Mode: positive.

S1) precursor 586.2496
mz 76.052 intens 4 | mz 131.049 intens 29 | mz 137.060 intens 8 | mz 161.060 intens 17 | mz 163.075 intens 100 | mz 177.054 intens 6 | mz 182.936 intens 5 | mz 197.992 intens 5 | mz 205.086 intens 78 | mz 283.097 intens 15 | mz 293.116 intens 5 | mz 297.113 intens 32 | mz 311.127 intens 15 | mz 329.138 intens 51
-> [M+NH4]+ of C27H36O13; a weak lead is COc1cc(C=CCO)ccc1OC(CO)C(OC1OC(CO)C(O)C(O)C1O)c1cc(OC)c(O)c(OC)c1 or something close to it. RT 4.5 min.
Structure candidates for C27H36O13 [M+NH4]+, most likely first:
- COc1cc(C=CCO)ccc1OC(CO)C(OC1OC(CO)C(O)C(O)C1O)c1cc(OC)c(O)c(OC)c1 0.32
- COc1cc(C=CCO)ccc1OC(CO)C(O)c1cc(OC)c(OC2OC(CO)C(O)C(O)C2O)c(OC)c1 0.07
- something else 0.61
Assigned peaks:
- 131.049: C9H7O+
- 137.060: C8H9O2+
- 161.060: C10H9O2+
- 163.075: C10H11O2+
- 177.054: C10H9O3+
- 205.086: C12H13O3+
- 283.097: C17H15O4+
- 293.116: C19H17O3+
- 297.113: C18H17O4+
- 311.127: C19H19O4+
- 329.138: C19H21O5+

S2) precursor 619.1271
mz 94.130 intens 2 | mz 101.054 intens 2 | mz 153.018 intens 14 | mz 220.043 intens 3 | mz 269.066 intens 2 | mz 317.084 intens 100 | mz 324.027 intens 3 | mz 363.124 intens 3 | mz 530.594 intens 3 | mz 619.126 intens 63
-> [M+Na]+ of C26H28O16; a weak lead is Quercetin 3-sambubioside, O=c1c(OC2OC(CO)C(O)C(O)C2OC2OCC(O)C(O)C2O)c(-c2ccc(O)c(O)c2)oc2cc(O)cc(O)c12 or something close to it. RT 4.3 min.
Structure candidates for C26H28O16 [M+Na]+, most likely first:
- Quercetin 3-sambubioside, O=c1c(OC2OC(CO)C(O)C(O)C2OC2OCC(O)C(O)C2O)c(-c2ccc(O)c(O)c2)oc2cc(O)cc(O)c12 0.29
- Quercetin-3-O-vicianoside, O=c1c(OC2OC(COC3OCC(O)C(O)C3O)C(O)C(O)C2O)c(-c2ccc(O)c(O)c2)oc2cc(O)cc(O)c12 0.05
- something else 0.66
Assigned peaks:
- 153.018: C7H5O4+
- 317.084: C11H18NaO9+
- 619.126: precursor

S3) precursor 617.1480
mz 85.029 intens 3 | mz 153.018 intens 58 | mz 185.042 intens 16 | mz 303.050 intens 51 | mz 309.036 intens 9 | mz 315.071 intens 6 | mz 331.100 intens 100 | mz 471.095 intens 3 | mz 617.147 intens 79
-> [M+Na]+ of C27H30O15; a weak lead is kaempferol-3-O-rutinoside, CC1OC(OCC2OC(Oc3c(-c4ccc(O)cc4)oc4cc(O)cc(O)c4c3=O)C(O)C(O)C2O)C(O)C(O)C1O or something close to it. Likely class: Flavonoids. RT 4.4 min.
Structure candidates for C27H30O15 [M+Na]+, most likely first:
- kaempferol-3-O-rutinoside, CC1OC(OCC2OC(Oc3c(-c4ccc(O)cc4)oc4cc(O)cc(O)c4c3=O)C(O)C(O)C2O)C(O)C(O)C1O 0.63
- Kaempferol-7-O-neohesperidoside, CC1OC(OC2C(Oc3c(-c4ccc(O)cc4)oc4cc(O)cc(O)c4c3=O)OC(CO)C(O)C2O)C(O)C(O)C1O 0.05
- something else 0.32
Assigned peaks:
- 153.018: C7H5O4+
- 185.042: C6H10NaO5+
- 303.050: C15H11O7+
- 309.036: C15H10NaO6+
- 315.071: C13H15O9+
- 331.100: C12H20NaO9+
- 617.147: precursor

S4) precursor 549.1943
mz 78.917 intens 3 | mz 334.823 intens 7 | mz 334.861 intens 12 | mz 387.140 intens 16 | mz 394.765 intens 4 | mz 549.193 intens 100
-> Ion formula probably C25H34NaO12+. RT 3.9 min.

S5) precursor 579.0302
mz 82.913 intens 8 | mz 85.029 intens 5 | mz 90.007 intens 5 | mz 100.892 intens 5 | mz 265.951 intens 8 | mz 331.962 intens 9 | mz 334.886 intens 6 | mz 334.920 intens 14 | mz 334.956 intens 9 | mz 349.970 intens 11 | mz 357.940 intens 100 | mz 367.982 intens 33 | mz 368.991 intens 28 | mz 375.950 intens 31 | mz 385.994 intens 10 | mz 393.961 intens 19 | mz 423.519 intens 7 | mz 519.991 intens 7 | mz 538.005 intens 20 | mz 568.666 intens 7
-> Neutral losses: C8H13NO5 to 375.950. Fragments with one fitting formula: 85.029 C4H5O2+. RT 3.5 min.

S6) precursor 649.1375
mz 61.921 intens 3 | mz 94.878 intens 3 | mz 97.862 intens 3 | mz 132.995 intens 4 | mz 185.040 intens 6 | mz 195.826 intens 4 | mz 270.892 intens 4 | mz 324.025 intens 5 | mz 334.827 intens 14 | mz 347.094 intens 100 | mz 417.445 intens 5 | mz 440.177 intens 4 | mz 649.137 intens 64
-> [M+Na]+ of C27H30O17; a weak lead is myricetin-3-rutinoside, CC1OC(OCC2OC(Oc3c(-c4cc(O)c(O)c(O)c4)oc4cc(O)cc(O)c4c3=O)C(O)C(O)C2O)C(O)C(O)C1O or something close to it. A better scan would help confirm this. RT 4.2 min.
Structure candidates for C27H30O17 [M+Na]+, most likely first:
- myricetin-3-rutinoside, CC1OC(OCC2OC(Oc3c(-c4cc(O)c(O)c(O)c4)oc4cc(O)cc(O)c4c3=O)C(O)C(O)C2O)C(O)C(O)C1O 0.23
- CC1OC(OCC2OC(Oc3cc(O)c4c(=O)c(O)c(-c5cc(O)c(O)c(O)c5)oc4c3)C(O)C(O)C2O)C(O)C(O)C1O 0.10
- myricetin-O-hexosyl-deoxyhexoside, CC1OC(OC2C(Oc3c(-c4cc(O)c(O)c(O)c4)oc4cc(O)cc(O)c4c3=O)OC(CO)C(O)C2O)C(O)C(O)C1O 0.07
- CC1OC(Oc2c(-c3cc(O)c(O)c(O)c3)oc3cc(O)cc(O)c3c2=O)C(O)C(OC2OC(CO)C(O)C(O)C2O)C1O 0.05
- myricetin 3-O-[beta-glucosyl-(1->2)-rhamnoside], CC1OC(Oc2c(-c3cc(O)c(O)c(O)c3)oc3cc(O)cc(O)c3c2=O)C(OC2OC(CO)C(O)C(O)C2O)C(O)C1O 0.04
- something else 0.51
Assigned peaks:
- 347.094: C12H20NaO10+
- 649.137: precursor

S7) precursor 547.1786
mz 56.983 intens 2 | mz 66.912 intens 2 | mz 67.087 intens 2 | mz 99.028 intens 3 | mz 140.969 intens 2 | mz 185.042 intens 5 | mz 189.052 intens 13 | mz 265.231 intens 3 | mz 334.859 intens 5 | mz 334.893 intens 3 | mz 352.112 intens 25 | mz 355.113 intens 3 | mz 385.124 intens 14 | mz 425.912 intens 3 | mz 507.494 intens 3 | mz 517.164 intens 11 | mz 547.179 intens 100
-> Ion formula probably C25H32NaO12+. A better scan would help confirm this. RT 4.3 min.
Assigned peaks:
- 185.042: C6H10NaO5+
- 189.052: C9H10NaO3+
- 352.112: C15H21NaO8+•
- 385.124: C19H22NaO7+
- 547.179: precursor

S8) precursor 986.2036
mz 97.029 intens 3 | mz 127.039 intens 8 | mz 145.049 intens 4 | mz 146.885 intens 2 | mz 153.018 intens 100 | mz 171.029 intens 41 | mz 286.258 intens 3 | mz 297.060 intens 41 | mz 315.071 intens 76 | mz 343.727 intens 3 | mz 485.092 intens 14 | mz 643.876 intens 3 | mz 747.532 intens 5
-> Likely O=C(OCC1OC(OC(=O)c2cc(O)c(O)c(O)c2)C(O)C(O)C1O)c1cc(O)c(O)c(O)c1 or a close isomer (C20H20O14, [2M+NH4]+). This ion alone may not settle the call. RT 3.5 min.
Assigned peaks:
- 127.039: C6H7O3+
- 153.018: C7H5O4+
- 171.029: C7H7O5+
- 297.060: C13H13O8+
- 315.071: C13H15O9+
- 485.092: C20H21O14+

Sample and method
Sample origin: Sanguisorba minor
Acquired on: Orbitrap Fusion
Study design: Survey of n-butanol extracts of many plant species and tissues (leaf, stem, flower) collected from a botanical garden, analysed by LC-MS/MS for plant peptides and metabolites. Each species and tissue is mostly a single extract, so the design does not support matched comparisons.
Material: flower
Setting: botanical garden, adult live plants
Dataset: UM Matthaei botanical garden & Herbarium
